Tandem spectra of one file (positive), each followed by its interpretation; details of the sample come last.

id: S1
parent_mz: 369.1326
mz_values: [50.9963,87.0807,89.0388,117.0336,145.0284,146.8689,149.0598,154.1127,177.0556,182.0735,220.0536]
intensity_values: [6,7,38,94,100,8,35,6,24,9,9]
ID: [M+H]+ of C21H20O6; best candidate, uncertain: curcumin, COc1cc(C=CC(=O)CC(=O)C=Cc2ccc(O)c(OC)c2)ccc1O. Likely class: Diarylheptanoids.
Structure candidates for C21H20O6 [M+H]+, most likely first: 0.62 curcumin, COc1cc(C=CC(=O)CC(=O)C=Cc2ccc(O)c(OC)c2)ccc1O; 0.11 1,7-bis(2-hydroxy-5-methoxyphenyl)hepta-1,6-diene-3,5-dione, COc1ccc(O)c(C=CC(=O)CC(=O)C=Cc2cc(OC)ccc2O)c1; 0.05 COc1ccc(C=CC(=O)CC(=O)C=Cc2ccc(O)c(OC)c2)cc1O; 0.22 other
Assigned peaks: 87.0807: C5H11O+; 89.0388: C7H5+; 117.0336: C8H5O+; 145.0284: C9H5O2+; 149.0598: C9H9O2+

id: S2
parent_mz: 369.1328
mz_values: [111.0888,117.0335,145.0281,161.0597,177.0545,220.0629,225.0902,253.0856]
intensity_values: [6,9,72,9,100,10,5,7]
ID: Likely curcumin, COc1cc(C=CC(=O)CC(=O)C=Cc2ccc(O)c(OC)c2)ccc1O (C21H20O6, [M+H]+). Likely class: Diarylheptanoids.
Structure candidates for C21H20O6 [M+H]+, most likely first: 0.84 curcumin, COc1cc(C=CC(=O)CC(=O)C=Cc2ccc(O)c(OC)c2)ccc1O; 0.16 other
Assigned peaks: 117.0335: C8H5O+; 145.0281: C9H5O2+; 161.0597: C10H9O2+; 177.0545: C10H9O3+ feruloyl acylium; 225.0902: C15H13O2+; 253.0856: C16H13O3+

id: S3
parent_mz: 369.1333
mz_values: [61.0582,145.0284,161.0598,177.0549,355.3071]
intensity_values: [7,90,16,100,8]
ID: [M+H]+ of C21H20O6; a weak lead is curcumin, COc1cc(C=CC(=O)CC(=O)C=Cc2ccc(O)c(OC)c2)ccc1O or something close to it.
Structure candidates for C21H20O6 [M+H]+, most likely first: 0.27 curcumin, COc1cc(C=CC(=O)CC(=O)C=Cc2ccc(O)c(OC)c2)ccc1O; 0.06 COc1cc(C=CC(=O)C=C(O)C=Cc2ccc(O)c(CO)c2)ccc1O; 0.04 1,7-bis(3-hydroxy-2-methoxyphenyl)hepta-1,6-diene-3,5-dione, COc1c(O)cccc1C=CC(=O)CC(=O)C=Cc1cccc(O)c1OC; 0.04 COc1cc(C=CC(=O)OCC(=O)C=Cc2ccc(O)c(C)c2)ccc1O; 0.04 COc1ccc(C=CC(=O)CC(=O)C=Cc2ccc(CO)c(O)c2)cc1O; 0.55 other
Assigned peaks: 145.0284: C9H5O2+; 161.0598: C10H9O2+; 177.0549: C10H9O3+

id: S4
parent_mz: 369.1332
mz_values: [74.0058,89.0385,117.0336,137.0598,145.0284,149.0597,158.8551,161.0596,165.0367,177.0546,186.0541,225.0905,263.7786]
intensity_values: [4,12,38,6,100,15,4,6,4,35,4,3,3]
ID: [M+H]+ of C21H20O6; best candidate, uncertain: curcumin, COc1cc(C=CC(=O)CC(=O)C=Cc2ccc(O)c(OC)c2)ccc1O. Likely class: Diarylheptanoids.
Structure candidates for C21H20O6 [M+H]+, most likely first: 0.63 curcumin, COc1cc(C=CC(=O)CC(=O)C=Cc2ccc(O)c(OC)c2)ccc1O; 0.11 1,7-bis(2-hydroxy-5-methoxyphenyl)hepta-1,6-diene-3,5-dione, COc1ccc(O)c(C=CC(=O)CC(=O)C=Cc2cc(OC)ccc2O)c1; 0.05 COc1ccc(C=CC(=O)CC(=O)C=Cc2ccc(O)c(OC)c2)cc1O; 0.21 other
Assigned peaks: 89.0385: C7H5+; 117.0336: C8H5O+; 137.0598: C8H9O2+; 145.0284: C9H5O2+; 149.0597: C9H9O2+; 161.0596: C10H9O2+; 177.0546: C10H9O3+

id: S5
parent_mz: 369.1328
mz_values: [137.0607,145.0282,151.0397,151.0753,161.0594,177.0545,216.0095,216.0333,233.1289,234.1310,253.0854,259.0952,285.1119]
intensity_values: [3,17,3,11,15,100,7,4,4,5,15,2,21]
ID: Likely curcumin, COc1cc(C=CC(=O)CC(=O)C=Cc2ccc(O)c(OC)c2)ccc1O (C21H20O6, [M+H]+).
Structure candidates for C21H20O6 [M+H]+, most likely first: 0.85 curcumin, COc1cc(C=CC(=O)CC(=O)C=Cc2ccc(O)c(OC)c2)ccc1O; 0.15 other
Assigned peaks: 145.0282: C9H5O2+; 151.0753: C9H11O2+ from *C=Cc1ccc(O)c(OC)c1; 161.0594: C10H9O2+; 177.0545: C10H9O3+ feruloyl acylium; 253.0854: C16H13O3+; 285.1119: C17H17O4+

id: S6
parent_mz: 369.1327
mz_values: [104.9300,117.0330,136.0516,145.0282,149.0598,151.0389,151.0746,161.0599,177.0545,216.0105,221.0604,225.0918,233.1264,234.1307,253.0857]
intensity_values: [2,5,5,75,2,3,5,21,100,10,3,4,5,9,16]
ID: Likely curcumin, COc1cc(C=CC(=O)CC(=O)C=Cc2ccc(O)c(OC)c2)ccc1O (C21H20O6, [M+H]+).
Structure candidates for C21H20O6 [M+H]+, most likely first: 0.83 curcumin, COc1cc(C=CC(=O)CC(=O)C=Cc2ccc(O)c(OC)c2)ccc1O; 0.17 other
Assigned peaks: 117.0330: C8H5O+; 145.0282: C9H5O2+; 151.0746: C9H11O2+ from *C=Cc1ccc(O)c(OC)c1; 161.0599: C10H9O2+; 177.0545: C10H9O3+ feruloyl acylium; 253.0857: C16H13O3+

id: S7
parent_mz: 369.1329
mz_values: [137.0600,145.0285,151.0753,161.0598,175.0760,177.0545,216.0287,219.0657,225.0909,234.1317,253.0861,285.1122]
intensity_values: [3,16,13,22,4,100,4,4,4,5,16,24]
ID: Likely curcumin, COc1cc(C=CC(=O)CC(=O)C=Cc2ccc(O)c(OC)c2)ccc1O (C21H20O6, [M+H]+).
Structure candidates for C21H20O6 [M+H]+, most likely first: 0.87 curcumin, COc1cc(C=CC(=O)CC(=O)C=Cc2ccc(O)c(OC)c2)ccc1O; 0.13 other
Assigned peaks: 145.0285: C9H5O2+; 151.0753: C9H11O2+ from *C=Cc1ccc(O)c(OC)c1; 161.0598: C10H9O2+; 175.0760: C11H11O2+; 177.0545: C10H9O3+ feruloyl acylium; 253.0861: C16H13O3+; 285.1122: C17H17O4+

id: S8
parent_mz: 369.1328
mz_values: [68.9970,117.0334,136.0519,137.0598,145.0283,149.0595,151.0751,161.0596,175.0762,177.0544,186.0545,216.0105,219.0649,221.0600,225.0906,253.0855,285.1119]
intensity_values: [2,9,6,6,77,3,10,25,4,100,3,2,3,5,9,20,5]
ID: Likely curcumin, COc1cc(C=CC(=O)CC(=O)C=Cc2ccc(O)c(OC)c2)ccc1O (C21H20O6, [M+H]+).
Structure candidates for C21H20O6 [M+H]+, most likely first: 0.85 curcumin, COc1cc(C=CC(=O)CC(=O)C=Cc2ccc(O)c(OC)c2)ccc1O; 0.15 other
Assigned peaks: 117.0334: C8H5O+; 137.0598: C8H9O2+; 145.0283: C9H5O2+; 151.0751: C9H11O2+ from *C=Cc1ccc(O)c(OC)c1; 161.0596: C10H9O2+; 177.0544: C10H9O3+ feruloyl acylium; 221.0600: C15H9O2+; 225.0906: C15H13O2+; 253.0855: C16H13O3+; 285.1119: C17H17O4+
